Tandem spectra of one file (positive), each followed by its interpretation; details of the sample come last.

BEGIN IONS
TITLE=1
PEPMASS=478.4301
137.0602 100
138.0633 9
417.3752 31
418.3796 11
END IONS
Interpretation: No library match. Formula candidates: C30H56NO3+ (score 0.48, explains 78%). Observed at 534 s.

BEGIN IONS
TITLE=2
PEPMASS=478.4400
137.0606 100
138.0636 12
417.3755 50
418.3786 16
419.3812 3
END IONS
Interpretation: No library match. Formula candidates: C29H56N3O2+ (score 0.66, explains 72%). The first would be C29H55N3O2 as [M+H]+. Under C29H56N3O2+: main product ions: 417.3755 C28H49O2+, 137.0606 C8H9O2+. The spectrum may be mixed. Observed at 531 s.

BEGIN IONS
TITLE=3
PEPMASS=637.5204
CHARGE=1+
116.0353 8 C4H6NO3+
145.0613 100 C5H9N2O3+
237.2233 9 C16H29O+
266.2504 8 C17H32NO+
280.2656 8 C18H34NO+
294.2442 18 C18H32NO2+
308.2619 10
381.2797 16
395.2922 94 C22H39N2O4+
396.2971 31
399.2879 12 C21H39N2O5+
413.3033 87 C22H41N2O5+
414.3060 23
495.4438 51 C31H59O4+
496.4464 39
497.4510 8
623.5026 10 C36H67N2O6+
637.5181 40 precursor
END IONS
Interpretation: Tentatively CC(C)CCCCCCCCCCCC(=O)OC(CCCCCCCCCCCC(C)C)CC(=O)NCC(=O)NC(CO)C(=O)O or a related isomer (C37H70N2O7, [M+H-H2O]+). Observed at 534 s.
Possible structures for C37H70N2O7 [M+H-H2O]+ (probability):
  CC(C)CCCCCCCCCCCC(=O)OC(CCCCCCCCCCCC(C)C)CC(=O)NCC(=O)NC(CO)C(=O)O 0.32
  not listed 0.68

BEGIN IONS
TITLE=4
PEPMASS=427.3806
121.1016 8 C9H13+
137.0968 4 C9H13O+
139.1119 12 C9H15O+
149.0965 13 C10H13O+
151.0752 5 C9H11O2+
159.1169 3
163.1125 20 C11H15O+
165.0916 100 C10H13O2+
166.0948 11
175.1121 7 C12H15O+
177.0916 9
185.1180 14 C10H17O3+
187.1124 3
189.1283 4 C13H17O+
191.1074 13
201.1288 4
205.1230 11
219.1397 5
END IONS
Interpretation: Ion formula probably C26H51O4+. Observed at 528 s.
Possible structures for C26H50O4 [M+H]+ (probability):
  Dioctyl sebacate, CCCCCCCCOC(=O)CCCCCCCCC(=O)OCCCCCCCC 0.25
  not listed 0.75

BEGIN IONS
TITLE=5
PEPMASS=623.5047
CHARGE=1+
116.0351 10 C4H6NO3+
145.0611 100 C5H9N2O3+
146.0642 7
187.0724 6 C7H11N2O4+
237.2230 9 C16H29O+
266.2492 6 C17H32NO+
294.2449 12 C18H32NO2+
363.2656 5 C21H35N2O3+
381.2779 96 C21H37N2O4+
382.2817 20
383.2832 5
395.2945 12 C22H39N2O4+
399.2876 75 C21H39N2O5+
400.2917 21
413.3035 10 C22H41N2O5+
481.4284 9 C30H57O4+
482.4339 5
623.5027 29 precursor
END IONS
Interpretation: Ion formula probably C36H67N2O6+. This ion alone may not settle the call. Observed at 528 s.

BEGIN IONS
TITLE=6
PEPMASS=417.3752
109.0652 2
137.0603 100 C8H9O2+
138.0635 13
417.3771 5 precursor
END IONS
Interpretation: Ion formula probably C28H49O2+. Observed at 536 s.

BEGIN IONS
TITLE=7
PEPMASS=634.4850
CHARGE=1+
104.1072 27 C5H14NO+
125.0007 2
145.0613 13
184.0742 100 C5H15NO4P+
185.0771 6
258.1114 2
395.2932 20 C20H44O5P+
396.2970 4
413.3032 15 C20H46O6P+
414.3055 3
495.4439 44 C31H59O4+
496.4470 15
497.4525 2
616.4748 26 C34H67NO6P+
617.4773 12
618.4793 3
634.4844 42 precursor
END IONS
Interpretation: A weak lead: LPC 26:1, C34H68NO7P, [M+H]+. Observed at 531 s.

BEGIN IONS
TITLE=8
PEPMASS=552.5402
95.0859 2 C7H11+
121.1014 2 C9H13+
135.1171 2 C10H15+
219.2119 4 C16H27+
237.2221 6 C16H29O+
266.2489 2 C17H32NO+
266.2868 3 C18H36N+
284.2966 3 C18H38NO+
308.2962 6 C20H38NO+
312.2550 24 C18H34NO3+
313.2576 5
326.3069 19 C20H40NO2+
327.3112 5
330.2648 6
340.3222 4 C21H42NO2+
534.5282 10 C35H68NO2+
535.5311 4
552.5386 100 precursor
END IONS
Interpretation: A weak lead: Cer 35:0;O3, C35H71NO4, [M+H-H2O]+. Observed at 531 s.

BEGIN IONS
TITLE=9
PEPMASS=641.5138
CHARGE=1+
106.0503 10 C3H8NO3+
145.0612 64 C5H9N2O3+
177.0548 52 C10H9O3+
237.2224 48 C16H29O+
238.2257 10
266.2496 37 C17H32NO+
284.2591 8 C17H34NO2+
294.2439 100 C18H32NO2+
295.2477 19
308.2601 10 C19H34NO2+
312.2556 29 C18H34NO3+
330.2651 14 C18H36NO4+
381.2773 80 C21H37N2O4+
382.2798 21
399.2877 68 C21H39N2O5+
400.2911 15
623.5037 48 C36H67N2O6+
624.5066 21
END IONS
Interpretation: Ion C36H69N2O7+, likely [M+H]+ of C36H68N2O7; structure open. Class: Carboxylic acids and derivatives. Observed at 528 s.
Possible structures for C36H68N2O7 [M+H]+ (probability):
  Topostin D (D640), CCCCCCCCCCCCCC(CC(=O)NCC(=O)NC(CO)C(=O)O)OC(=O)CCCCCCCCCCCC(C)C 0.21
  CC(C)CCCCCCCCCCCC(=O)OC(CCCCCCCCCCC(C)C)CC(=O)NCC(=O)NC(CO)C(=O)O 0.20
  NAGlySer 15:0/16:0, CCCCCCCCCCCCCCC(=O)OC(CCCCCCCC)CCCCCCC(=O)NCC(=O)NC(CO)C(=O)O 0.13
  not listed 0.46

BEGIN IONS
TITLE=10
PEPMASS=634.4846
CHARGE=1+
104.1072 32 C5H14NO+
116.0344 5 C4H6NO3+
145.0612 51
184.0740 100 C5H15NO4P+
185.0774 6
187.0720 3
280.2652 4
308.2604 4
395.2929 70 C20H44O5P+
396.2955 13
413.3031 61 C20H46O6P+
414.3072 13
495.4434 86 C31H59O4+
496.4473 31
497.4503 6
616.4748 28 C34H67NO6P+
617.4791 12
634.4843 46 precursor
END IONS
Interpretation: A weak lead: LPC 26:1, C34H68NO7P, [M+H]+. Observed at 535 s.

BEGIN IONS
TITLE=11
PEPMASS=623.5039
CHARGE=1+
116.0351 12 C4H6NO3+
145.0612 100 C5H9N2O3+
146.0632 8
187.0714 7 C7H11N2O4+
237.2250 12
294.2440 10 C18H32NO2+
363.2665 10 C21H35N2O3+
381.2769 95 C21H37N2O4+
382.2788 22
383.2864 7
395.2956 12
396.2944 6
399.2883 87 C21H39N2O5+
400.2936 23
413.3026 9 C22H41N2O5+
481.4275 9 C30H57O4+
605.4944 7 C36H65N2O5+
623.5029 40 precursor
END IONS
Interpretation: Tentatively CCCCCCCCCCCCCCCCCC(=O)OC(CCCCCC)CCCCCC(=O)NCC(=O)NC(CO)C(=O)O or a related isomer (C36H68N2O7, [M+H-H2O]+). Class: Carboxylic acids and derivatives. This ion alone may not settle the call. Observed at 529 s.

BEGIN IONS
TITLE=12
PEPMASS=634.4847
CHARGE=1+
104.1073 29 C5H14NO+
145.0612 5
184.0741 100 C5H15NO4P+
185.0779 7
395.2936 7 C20H44O5P+
413.3027 5 C20H46O6P+
495.4442 36 C31H59O4+
496.4474 11
616.4750 26 C34H67NO6P+
617.4767 10
618.4826 3
634.4843 41 precursor
END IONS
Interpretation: A weak lead: LPC 26:1, C34H68NO7P, [M+H]+. Observed at 530 s.

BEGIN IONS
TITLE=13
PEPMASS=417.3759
137.0601 100 C8H9O2+
138.0636 10
417.3741 4 precursor
END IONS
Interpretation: Ion formula probably C28H49O2+. Observed at 531 s.

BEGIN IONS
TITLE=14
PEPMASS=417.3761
109.0656 2
137.0602 100 C8H9O2+
138.0635 9
417.3751 4 precursor
END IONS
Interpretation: Ion formula probably C28H49O2+. Observed at 529 s.

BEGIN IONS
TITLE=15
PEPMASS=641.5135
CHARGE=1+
106.0504 11 C3H8NO3+
145.0611 59 C5H9N2O3+
177.0552 77 C10H9O3+
219.2119 8 C16H27+
237.2230 54 C16H29O+
238.2263 10
266.2493 38 C17H32NO+
294.2443 100 C18H32NO2+
295.2477 17
308.2599 15 C19H34NO2+
312.2557 28 C18H34NO3+
330.2665 14 C18H36NO4+
381.2774 80 C21H37N2O4+
382.2804 18
399.2882 65 C21H39N2O5+
400.2916 17
623.5033 46 C36H67N2O6+
624.5070 23
END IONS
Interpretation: Ion C36H69N2O7+, likely [M+H]+ of C36H68N2O7; structure open. Class: Carboxylic acids and derivatives. Observed at 530 s.
Possible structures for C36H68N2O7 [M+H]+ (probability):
  Topostin D (D640), CCCCCCCCCCCCCC(CC(=O)NCC(=O)NC(CO)C(=O)O)OC(=O)CCCCCCCCCCCC(C)C 0.14
  CC(C)CCCCCCCCCCCC(=O)OC(CCCCCCCCCCC(C)C)CC(=O)NCC(=O)NC(CO)C(=O)O 0.14
  NAGlySer 15:0/16:0, CCCCCCCCCCCCCCC(=O)OC(CCCCCCCC)CCCCCCC(=O)NCC(=O)NC(CO)C(=O)O 0.04
  not listed 0.68

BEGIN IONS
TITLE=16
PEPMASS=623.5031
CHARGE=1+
116.0343 11 C4H6NO3+
137.0594 6 C8H9O2+
145.0613 100 C5H9N2O3+
146.0619 11
237.2224 13 C16H29O+
266.2497 6 C17H32NO+
294.2447 13 C18H32NO2+
355.0744 6
381.2779 85 C21H37N2O4+
382.2813 19
383.2830 8
395.2948 14
399.2871 85 C21H39N2O5+
400.2924 22
413.3042 9 C22H41N2O5+
482.4348 10
605.4953 7
623.5039 42 precursor
END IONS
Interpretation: Ion formula probably C36H67N2O6+. Class: Carboxylic acids and derivatives. This ion alone may not settle the call. Observed at 531 s.

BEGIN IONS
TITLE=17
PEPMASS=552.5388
121.1014 3 C9H13+
135.1175 4 C10H15+
149.1335 3 C11H17+
219.2112 7 C16H27+
237.2225 8 C16H29O+
266.2491 3 C17H32NO+
266.2849 3 C18H36N+
284.2967 4 C18H38NO+
308.2959 7 C20H38NO+
312.2551 35 C18H34NO3+
313.2587 6
326.3074 18 C20H40NO2+
327.3096 5
330.2663 8
340.3222 5 C21H42NO2+
534.5279 10 C35H68NO2+
535.5301 5
552.5382 100 precursor
END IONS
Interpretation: A weak lead: Cer 35:0;O3, C35H71NO4, [M+H-H2O]+. Observed at 532 s.

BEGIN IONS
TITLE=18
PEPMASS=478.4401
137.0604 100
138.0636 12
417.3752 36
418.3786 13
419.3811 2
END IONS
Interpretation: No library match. Formula candidates: C29H56N3O2+ (score 0.60, explains 74%). The first would be C29H55N3O2 as [M+H]+. Under C29H56N3O2+: peaks explained: 417.3752 C28H49O2+, 137.0604 C8H9O2+. The spectrum may be mixed. Observed at 533 s.

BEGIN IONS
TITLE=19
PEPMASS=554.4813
121.1015 8 C9H13+
135.1173 12 C10H15+
149.1334 9 C11H17+
219.2119 22 C16H27+
237.2225 24 C16H29O+
238.2278 6
266.2499 8 C17H32NO+
308.2990 5
309.3007 7
312.2551 100 C18H34NO3+
313.2588 21
326.2703 6 C19H36NO3+
326.3070 16 C20H40NO2+
327.3122 18
330.2661 20 C18H36NO4+
331.2718 6
341.3274 5
535.5320 17
END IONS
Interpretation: Tentatively CC(C)CCCCCCCCCCCC(=O)OC(CCCCCCCCCCC(C)C)CC(=O)NCC(=O)O or a related isomer (C33H63NO5, [M+H]+). Class: Carboxylic acids and derivatives. Observed at 529 s.
Possible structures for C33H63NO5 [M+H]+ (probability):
  CC(C)CCCCCCCCCCCC(=O)OC(CCCCCCCCCCC(C)C)CC(=O)NCC(=O)O 0.10
  Topostin B-553, CCCCCCCCCCCCCC(CC(=O)NCC(=O)O)OC(=O)CCCCCCCCCCCC(C)C 0.08
  not listed 0.82

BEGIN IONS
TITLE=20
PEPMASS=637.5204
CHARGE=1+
116.0347 10 C4H6NO3+
145.0609 85 C5H9N2O3+
146.0634 6
280.2641 6 C18H34NO+
294.2446 8 C18H32NO2+
308.2616 12 C19H34NO2+
381.2765 10 C21H37N2O4+
395.2935 100 C22H39N2O4+
396.2964 22
397.3007 5
399.2904 8
413.3033 82 C22H41N2O5+
414.3073 23
495.4436 61 C31H59O4+
496.4465 54
497.4519 11
623.5036 5 C36H67N2O6+
637.5178 36 precursor
END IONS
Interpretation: Tentatively CC(C)CCCCCCCCCCCC(=O)OC(CCCCCCCCCCCC(C)C)CC(=O)NCC(=O)NC(CO)C(=O)O or a related isomer (C37H70N2O7, [M+H-H2O]+). Observed at 536 s.
Possible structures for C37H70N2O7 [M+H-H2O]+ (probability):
  CC(C)CCCCCCCCCCCC(=O)OC(CCCCCCCCCCCC(C)C)CC(=O)NCC(=O)NC(CO)C(=O)O 0.32
  not listed 0.68

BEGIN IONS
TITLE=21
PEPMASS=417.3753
137.0601 100 C8H9O2+
138.0639 11
417.3751 6 precursor
END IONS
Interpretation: Ion formula probably C28H49O2+. Observed at 534 s.

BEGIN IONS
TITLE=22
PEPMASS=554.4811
76.0389 4 C2H6NO2+
109.1007 5 C8H13+
121.1013 9 C9H13+
135.1168 10 C10H15+
149.1323 5 C11H17+
219.2123 17 C16H27+
237.2228 26 C16H29O+
238.2248 6
266.2488 7 C17H32NO+
312.2550 100 C18H34NO3+
313.2583 24
326.2701 7 C19H36NO3+
326.3060 8 C20H40NO2+
327.3103 15
330.2652 23 C18H36NO4+
341.3274 5
535.5307 12
538.5212 5
END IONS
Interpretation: Tentatively CC(C)CCCCCCCCCCCC(=O)OC(CCCCCCCCCCC(C)C)CC(=O)NCC(=O)O or a related isomer (C33H63NO5, [M+H]+). Class: Carboxylic acids and derivatives. Observed at 531 s.
Possible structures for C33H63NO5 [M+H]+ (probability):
  CC(C)CCCCCCCCCCCC(=O)OC(CCCCCCCCCCC(C)C)CC(=O)NCC(=O)O 0.10
  Topostin B-553, CCCCCCCCCCCCCC(CC(=O)NCC(=O)O)OC(=O)CCCCCCCCCCCC(C)C 0.08
  not listed 0.82

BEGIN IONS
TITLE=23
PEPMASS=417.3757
137.0601 100 C8H9O2+
138.0634 8
417.3760 4 precursor
END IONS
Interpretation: Ion formula probably C28H49O2+. Observed at 532 s.

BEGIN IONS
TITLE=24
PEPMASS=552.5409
121.1019 2 C9H13+
135.1178 2 C10H15+
219.2123 3 C16H27+
237.2223 3 C16H29O+
266.2858 3 C18H36N+
284.2955 3 C18H38NO+
308.2971 6 C20H38NO+
309.2984 2
312.2554 16 C18H34NO3+
313.2582 3
322.3141 1
326.3075 21 C20H40NO2+
327.3107 5
330.2652 4
340.3229 5 C21H42NO2+
534.5277 10 C35H68NO2+
535.5310 5
552.5392 100 precursor
END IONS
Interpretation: Likely the lipid Cer 35:0;O3 (C35H71NO4, [M+H-H2O]+). Observed at 529 s.

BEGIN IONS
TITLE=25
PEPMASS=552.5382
121.1022 4 C9H13+
135.1176 5 C10H15+
149.1335 3 C11H17+
219.2115 6 C16H27+
237.2227 9 C16H29O+
266.2502 3 C17H32NO+
266.2843 3 C18H36N+
284.2993 3
308.2946 5 C20H38NO+
312.2557 36 C18H34NO3+
313.2581 7
326.3064 19 C20H40NO2+
327.3110 3
330.2660 9
340.3214 4 C21H42NO2+
534.5287 10 C35H68NO2+
535.5301 4
552.5383 100 precursor
END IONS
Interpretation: A weak lead: Cer 35:0;O3, C35H71NO4, [M+H-H2O]+. Observed at 534 s.
